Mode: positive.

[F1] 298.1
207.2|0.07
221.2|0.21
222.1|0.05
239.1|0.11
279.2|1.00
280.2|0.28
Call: Best ion formula, uncertain: C11H24NO8+. This spectrum alone may not be enough to confirm it. The spectrum may be mixed. RT 26.2 min. Energy setting: 35.

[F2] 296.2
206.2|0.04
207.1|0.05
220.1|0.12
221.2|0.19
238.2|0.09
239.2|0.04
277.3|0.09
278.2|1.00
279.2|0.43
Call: Best ion formula, uncertain: C12H26NO7+. This spectrum alone may not be enough to confirm it. RT 26.3 min. Energy setting: 35.

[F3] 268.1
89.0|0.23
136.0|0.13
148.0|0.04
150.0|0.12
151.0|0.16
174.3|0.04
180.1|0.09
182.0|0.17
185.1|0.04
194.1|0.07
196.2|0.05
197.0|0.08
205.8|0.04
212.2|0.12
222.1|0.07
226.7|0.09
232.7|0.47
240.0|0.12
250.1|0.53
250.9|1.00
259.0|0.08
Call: Best ion formula, uncertain: C14H22NO2S+. This spectrum alone may not be enough to confirm it. RT 25.7 min. Energy setting: 35.

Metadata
Listed for the study as a whole: Petroselinum crispum, blank sample
Mass spectrometer: LTQ-FT (Thermo Fisher Scientific)
Sample: cultivar: Paramount; treatment: greenhouse grown, 15N labeled; tissue: shoot; organism: Petroselinum crispum
Project: LC-MS analysis of parsley
